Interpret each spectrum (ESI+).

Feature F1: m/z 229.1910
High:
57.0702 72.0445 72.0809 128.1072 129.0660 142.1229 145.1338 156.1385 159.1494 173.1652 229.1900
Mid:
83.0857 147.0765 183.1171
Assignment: Ion C12H25N2O2+, likely [M+H]+ of C12H24N2O2; structure open. (p = 0.84). Elutes at 13.0 min.
Peaks:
- 57.0702: C4H9+ (loss of C8H16N2O2)
- 72.0445: C3H6NO+ (loss of C9H19NO)
- 72.0809: C4H10N+ (loss of C8H15NO2)
- 83.0857: C6H11+ (loss of C6H14N2O2)
- 128.1072: C7H14NO+ (loss of C5H11NO)
- 129.0660: C5H9N2O2+ (loss of C7H16)
- 142.1229: C8H16NO+ (loss of C4H9NO)
- 145.1338: C7H17N2O+ (loss of C5H8O)
- 156.1385: C9H18NO+ (loss of C3H7NO)
- 159.1494: C8H19N2O+ (loss of C4H6O)
- 173.1652: C9H21N2O+ (loss of C3H4O)
- 229.1900: C12H25N2O2+ precursor

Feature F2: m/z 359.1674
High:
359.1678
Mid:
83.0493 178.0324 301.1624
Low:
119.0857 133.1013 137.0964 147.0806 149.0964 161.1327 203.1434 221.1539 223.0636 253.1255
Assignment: Small ions: 161.1327 C12H17+, 149.0964 C10H13O+, 137.0964 C9H13O+, 133.1013 C10H13+, 119.0857 C9H11+, 83.0493 C5H7O+. No formula scored well. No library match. Elutes at 13.2 min.

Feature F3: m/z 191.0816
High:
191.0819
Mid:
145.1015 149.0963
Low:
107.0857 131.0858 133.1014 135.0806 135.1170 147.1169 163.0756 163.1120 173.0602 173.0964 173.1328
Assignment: Ion formula probably C10H11N2O2+. Elutes at 13.3 min.

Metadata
Instrument: Q Exactive HF
Sample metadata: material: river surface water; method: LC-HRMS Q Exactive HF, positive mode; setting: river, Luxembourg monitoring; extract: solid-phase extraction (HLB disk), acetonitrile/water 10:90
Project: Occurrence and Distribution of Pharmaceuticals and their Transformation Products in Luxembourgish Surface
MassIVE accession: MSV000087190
